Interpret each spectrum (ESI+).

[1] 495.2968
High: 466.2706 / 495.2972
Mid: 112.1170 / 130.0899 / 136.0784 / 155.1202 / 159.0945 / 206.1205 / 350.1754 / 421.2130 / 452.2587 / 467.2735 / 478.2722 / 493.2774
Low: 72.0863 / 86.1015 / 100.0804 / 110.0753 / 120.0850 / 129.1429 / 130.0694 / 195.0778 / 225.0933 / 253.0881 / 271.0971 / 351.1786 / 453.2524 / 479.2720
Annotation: Neutral losses: NH3 to 478.2722, C3H6 to 453.2524. Formula: undetermined. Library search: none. RT 3.5 min.

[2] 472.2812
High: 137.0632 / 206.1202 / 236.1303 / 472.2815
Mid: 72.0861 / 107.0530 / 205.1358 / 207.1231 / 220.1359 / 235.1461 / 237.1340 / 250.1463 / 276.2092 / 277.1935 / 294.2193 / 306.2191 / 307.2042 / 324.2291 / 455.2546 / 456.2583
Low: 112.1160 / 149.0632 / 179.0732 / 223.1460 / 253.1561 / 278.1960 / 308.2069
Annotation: Best ion formula, uncertain: C26H38N3O5+. RT 3.5 min.
Peak formulas, by exact mass: 205.1358: C12H17N2O+; 206.1202: C12H16NO2+; 220.1359: C13H18NO2+; 223.1460: C12H19N2O2+; 235.1461: C13H19N2O2+; 236.1303: C13H18NO3+; 250.1463: C14H20NO3+; 253.1561: C13H21N2O3+; 276.2092: C16H26N3O+; 277.1935: C16H25N2O2+; 294.2193: C16H28N3O2+; 306.2191: C17H28N3O2+; 307.2042: C17H27N2O3+; 324.2291: C17H30N3O3+; 472.2815: precursor
Structure candidates for C26H37N3O5 [M+H]+, most likely first: COc1cc(CCC(=O)NCCCN(CCCCN)C(=O)CCc2ccc(O)cc2)ccc1O (in silico) (0.07); COc1cc(CCC(=O)NCCCCNCCCNC(=O)CCc2ccc(O)cc2)ccc1O (in silico) (0.03); other (0.90)

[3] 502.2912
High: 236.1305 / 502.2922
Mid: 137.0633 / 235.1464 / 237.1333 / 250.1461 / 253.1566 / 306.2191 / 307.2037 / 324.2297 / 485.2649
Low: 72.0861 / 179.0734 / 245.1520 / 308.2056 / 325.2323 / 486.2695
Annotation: Best ion formula, uncertain: C27H40N3O6+. RT 3.5 min.
Peak formulas, by exact mass: 235.1464: C13H19N2O2+; 236.1305: C13H18NO3+; 250.1461: C14H20NO3+; 253.1566: C13H21N2O3+; 306.2191: C17H28N3O2+; 307.2037: C17H27N2O3+; 324.2297: C17H30N3O3+; 502.2922: precursor
Structure candidates for C27H39N3O6 [M+H]+, most likely first: COc1cc(CCC(=O)NCCCN(CCCCN)C(=O)CCc2ccc(O)c(OC)c2)ccc1O (in silico) (0.09); COc1cc(CCC(=O)NCCCCNCCCNC(=O)CCc2ccc(O)c(OC)c2)ccc1O (in silico) (0.04); other (0.87)

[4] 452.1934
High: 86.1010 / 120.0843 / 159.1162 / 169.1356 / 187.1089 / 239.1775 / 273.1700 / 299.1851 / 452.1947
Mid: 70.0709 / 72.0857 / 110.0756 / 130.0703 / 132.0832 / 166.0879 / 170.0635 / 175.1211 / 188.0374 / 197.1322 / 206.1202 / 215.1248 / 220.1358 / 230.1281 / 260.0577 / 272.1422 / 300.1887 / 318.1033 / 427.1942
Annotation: Formula: undetermined. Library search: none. RT 3.5 min.

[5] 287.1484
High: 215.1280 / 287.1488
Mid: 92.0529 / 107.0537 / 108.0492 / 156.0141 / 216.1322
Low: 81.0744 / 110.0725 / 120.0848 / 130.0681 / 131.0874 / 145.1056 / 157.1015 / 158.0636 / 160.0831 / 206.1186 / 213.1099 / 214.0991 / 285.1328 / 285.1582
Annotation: Likely formula C12H24O6 ([M+Na]+, ion C12H24NaO6+). Class: Carboxylic acids and derivatives. This scan alone may not settle the call. RT 3.6 min.
Peak formulas, by exact mass: 215.1280: C9H20NaO4+; 287.1488: precursor
Structure candidates for C12H24O6 [M+Na]+, most likely first: 3-[2-[2-(2-propoxyethoxy)ethoxy]ethoxy]propanoic acid, CCCOCCOCCOCCOCCC(=O)O (0.39); other (0.61)

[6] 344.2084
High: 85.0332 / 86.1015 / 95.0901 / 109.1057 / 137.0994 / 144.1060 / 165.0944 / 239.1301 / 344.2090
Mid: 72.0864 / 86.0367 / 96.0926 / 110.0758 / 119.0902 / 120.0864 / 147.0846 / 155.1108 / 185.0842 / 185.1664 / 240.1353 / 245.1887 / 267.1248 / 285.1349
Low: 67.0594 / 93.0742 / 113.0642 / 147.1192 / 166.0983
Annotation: Best ion formula, uncertain: C17H30NO6+. This scan alone may not settle the call. Some main peaks are unassigned, so the spectrum may be mixed. RT 3.6 min.

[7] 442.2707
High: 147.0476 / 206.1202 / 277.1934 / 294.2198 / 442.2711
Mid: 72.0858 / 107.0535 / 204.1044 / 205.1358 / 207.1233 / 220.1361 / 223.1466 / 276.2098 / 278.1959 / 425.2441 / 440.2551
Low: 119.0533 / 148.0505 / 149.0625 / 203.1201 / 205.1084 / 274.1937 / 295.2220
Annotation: Likely formula C25H35N3O4 ([M+H]+, ion C25H36N3O4+). Class: Phenols. This scan alone may not settle the call. RT 3.6 min.
Peak formulas, by exact mass: 203.1201: C12H15N2O+; 204.1044: C12H14NO2+; 205.1358: C12H17N2O+; 206.1202: C12H16NO2+; 220.1361: C13H18NO2+; 223.1466: C12H19N2O2+; 276.2098: C16H26N3O+; 277.1934: C16H25N2O2+; 294.2198: C16H28N3O2+; 442.2711: precursor
Structure candidates for C25H35N3O4 [M+H]+, most likely first: NCCCCN(CCCNC(=O)CCc1ccc(O)cc1)C(=O)CCc1ccc(O)cc1 (in silico) (0.09); O=C(CCc1ccc(O)cc1)NCCCCNCCCNC(=O)CCc1ccc(O)cc1 (in silico) (0.04); other (0.87)

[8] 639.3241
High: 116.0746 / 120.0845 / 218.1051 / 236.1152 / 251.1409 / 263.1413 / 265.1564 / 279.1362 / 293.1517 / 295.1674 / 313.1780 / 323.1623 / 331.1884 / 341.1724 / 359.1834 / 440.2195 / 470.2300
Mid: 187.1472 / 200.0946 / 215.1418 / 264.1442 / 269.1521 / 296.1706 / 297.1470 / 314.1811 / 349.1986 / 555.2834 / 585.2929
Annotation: Best ion formula, uncertain: C30H47N4O11+. RT 3.6 min.
Peak formulas, by exact mass: 200.0946: C9H14NO4+; 215.1418: C10H19N2O3+; 218.1051: C9H16NO5+; 236.1152: C9H18NO6+; 251.1409: C13H19N2O3+; 263.1413: C14H19N2O3+; 265.1564: C14H21N2O3+; 269.1521: C13H21N2O4+; 279.1362: C14H19N2O4+; 293.1517: C15H21N2O4+; 295.1674: C15H23N2O4+; 297.1470: C14H21N2O5+; 313.1780: C15H25N2O5+; 323.1623: C16H23N2O5+; 331.1884: C15H27N2O6+; 341.1724: C16H25N2O6+; 359.1834: C16H27N2O7+; 470.2300: C22H34N2O9+•; 585.2929: C27H43N3O11+•
Structure candidates for C30H46N4O11 [M+H]+, most likely first: CC(C)CC(NC(=O)C(NCC(=O)C(O)C(O)C(O)CO)C(C)O)C(=O)NC(Cc1ccccc1)C(=O)N1CCCC1C(=O)O (in silico) (0.14); other (0.86)

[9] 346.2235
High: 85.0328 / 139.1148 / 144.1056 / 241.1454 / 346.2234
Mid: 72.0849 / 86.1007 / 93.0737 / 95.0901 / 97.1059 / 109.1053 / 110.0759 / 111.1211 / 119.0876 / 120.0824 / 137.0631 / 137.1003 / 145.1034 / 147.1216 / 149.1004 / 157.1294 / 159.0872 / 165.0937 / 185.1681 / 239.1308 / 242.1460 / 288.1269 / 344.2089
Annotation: Best ion formula, uncertain: C17H32NO6+. Some main peaks are unassigned, so the spectrum may be mixed. RT 3.6 min.

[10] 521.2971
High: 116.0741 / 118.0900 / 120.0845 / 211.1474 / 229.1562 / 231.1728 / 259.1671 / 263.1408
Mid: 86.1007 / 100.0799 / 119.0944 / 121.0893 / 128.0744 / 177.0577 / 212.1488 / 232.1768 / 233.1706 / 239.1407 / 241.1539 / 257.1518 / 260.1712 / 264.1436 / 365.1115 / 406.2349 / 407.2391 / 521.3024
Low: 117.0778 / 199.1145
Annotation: Best ion formula, uncertain: C26H41N4O7+. RT 3.7 min.
Peak formulas, by exact mass: 199.1145: C14H15O+; 211.1474: C11H19N2O2+; 229.1562: C11H21N2O3+; 231.1728: C11H23N2O3+; 239.1407: C12H19N2O3+; 241.1539: C7H21N4O5+; 257.1518: C12H21N2O4+; 259.1671: C12H23N2O4+; 263.1408: C14H19N2O3+; 365.1115: C15H17N4O7+; 406.2349: C21H32N3O5+; 407.2391: C25H31N2O3+; 521.3024: precursor

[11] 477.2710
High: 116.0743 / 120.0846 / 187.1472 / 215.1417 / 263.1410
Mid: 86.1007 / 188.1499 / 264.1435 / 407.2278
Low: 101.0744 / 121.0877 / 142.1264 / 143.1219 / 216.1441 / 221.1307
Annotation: Best ion formula, uncertain: C24H37N4O6+. This scan alone may not settle the call. RT 3.7 min.

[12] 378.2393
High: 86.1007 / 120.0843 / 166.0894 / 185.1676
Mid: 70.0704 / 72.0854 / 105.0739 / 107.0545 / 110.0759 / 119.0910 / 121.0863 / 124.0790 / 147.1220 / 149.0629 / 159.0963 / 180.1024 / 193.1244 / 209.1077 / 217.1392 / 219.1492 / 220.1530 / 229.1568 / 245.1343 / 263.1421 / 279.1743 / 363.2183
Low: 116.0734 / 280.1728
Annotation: Best ion formula, uncertain: C20H32N3O4+. Some main peaks are unassigned, so the spectrum may be mixed. RT 3.7 min.

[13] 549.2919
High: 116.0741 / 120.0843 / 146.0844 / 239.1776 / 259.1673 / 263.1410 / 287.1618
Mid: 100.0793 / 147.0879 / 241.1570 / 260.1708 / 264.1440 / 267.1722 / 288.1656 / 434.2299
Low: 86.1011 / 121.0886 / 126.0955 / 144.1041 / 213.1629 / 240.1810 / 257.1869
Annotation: Best ion formula, uncertain: C27H41N4O8+. RT 3.8 min.
Peak formulas, by exact mass: 144.1041: C7H14NO2+; 146.0844: C9H10N2+•; 239.1776: C13H23N2O2+; 241.1570: C12H21N2O3+; 259.1673: C12H23N2O4+; 263.1410: C14H19N2O3+; 267.1722: C14H23N2O3+; 287.1618: C13H23N2O5+; 434.2299: C22H32N3O6+

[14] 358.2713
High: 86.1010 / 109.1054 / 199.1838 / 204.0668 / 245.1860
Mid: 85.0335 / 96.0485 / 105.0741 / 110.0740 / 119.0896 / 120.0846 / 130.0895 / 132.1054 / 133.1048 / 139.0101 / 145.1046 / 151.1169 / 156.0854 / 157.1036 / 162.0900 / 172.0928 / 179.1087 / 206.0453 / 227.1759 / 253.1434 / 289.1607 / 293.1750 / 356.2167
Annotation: Best ion formula, uncertain: C18H36N3O4+. Some main peaks are unassigned, so the spectrum may be mixed. RT 3.8 min.

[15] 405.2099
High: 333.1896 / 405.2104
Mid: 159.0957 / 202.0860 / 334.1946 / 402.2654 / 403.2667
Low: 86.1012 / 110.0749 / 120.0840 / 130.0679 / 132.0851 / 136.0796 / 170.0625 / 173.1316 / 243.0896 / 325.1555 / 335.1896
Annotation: Likely formula C17H34O9 ([M+Na]+, ion C17H34NaO9+). RT 3.8 min.
Peak formulas, by exact mass: 333.1896: C14H30NaO7+; 405.2104: precursor
Structure candidates for C17H34O9 [M+Na]+, most likely first: CCOCCOCCOCCOCCOCCOCCOCCC(=O)O (0.24); other (0.76)

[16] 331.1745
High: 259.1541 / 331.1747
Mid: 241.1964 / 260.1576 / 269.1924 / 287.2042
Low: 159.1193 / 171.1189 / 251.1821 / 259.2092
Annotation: Ranked ion formulas (unconfirmed): C20H27O2S+, score 0.35. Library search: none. RT 3.8 min.

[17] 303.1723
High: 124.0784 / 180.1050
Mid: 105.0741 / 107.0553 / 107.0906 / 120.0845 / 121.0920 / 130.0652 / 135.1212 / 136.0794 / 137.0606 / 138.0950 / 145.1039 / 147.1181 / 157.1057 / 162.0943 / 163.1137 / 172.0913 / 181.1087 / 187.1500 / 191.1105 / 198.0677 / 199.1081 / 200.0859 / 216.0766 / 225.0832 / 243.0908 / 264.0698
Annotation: Best ion formula, uncertain: C17H23N2O3+. This scan alone may not settle the call. Some main peaks are unassigned, so the spectrum may be mixed. RT 3.8 min.

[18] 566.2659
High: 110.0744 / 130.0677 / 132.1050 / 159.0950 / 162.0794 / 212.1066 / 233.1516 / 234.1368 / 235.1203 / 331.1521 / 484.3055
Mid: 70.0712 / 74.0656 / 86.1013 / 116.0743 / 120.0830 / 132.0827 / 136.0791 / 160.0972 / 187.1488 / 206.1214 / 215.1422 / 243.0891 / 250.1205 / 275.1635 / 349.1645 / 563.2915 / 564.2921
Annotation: Formula: undetermined. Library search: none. RT 3.8 min.

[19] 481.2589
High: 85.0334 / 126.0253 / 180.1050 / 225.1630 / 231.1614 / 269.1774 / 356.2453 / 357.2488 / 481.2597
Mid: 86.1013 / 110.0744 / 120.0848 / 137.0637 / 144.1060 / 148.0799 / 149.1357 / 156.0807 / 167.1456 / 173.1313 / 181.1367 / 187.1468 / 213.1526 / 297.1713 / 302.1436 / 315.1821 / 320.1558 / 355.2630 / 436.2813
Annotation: Likely formula C21H40N2O8S ([M+H]+, ion C21H41N2O8S+). Class: Fatty Acyls. This scan alone may not settle the call. RT 3.8 min.
Peak formulas, by exact mass: 120.0848: C5H14NS+; 126.0253: C5H6N2S+•; 137.0637: C5H13O2S+; 148.0799: C6H14NOS+; 167.1456: C11H19O+; 187.1468: C9H19N2O2+; 213.1526: C15H19N+•; 225.1630: C12H21N2O2+; 231.1614: C12H23O4+; 269.1774: C15H25O4+; 297.1713: C16H25O5+; 302.1436: C14H24NO4S+; 320.1558: C14H26NO5S+; 355.2630: C19H35N2O4+; 356.2453: C19H34NO5+; 481.2597: precursor
Structure candidates for C21H40N2O8S [M+H]+, most likely first: C[N+](C)(C)CC(CC(=O)[O-])OC(=O)CCCCCCCCCCC(=O)NCCS(=O)(=O)O (in silico) (0.18); other (0.82)

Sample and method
Sample origin: Mus musculus
Instrument: impact
Infection phase: post
Method: LC-MS C18 positive ESI, maXis Impact
Treatment: uninfected control
Latitude and longitude as deposited: 32.84 N, 117.26 W
Health: healthy
Time: day 7 post-infection
Material: feces
Extract: 50% methanol
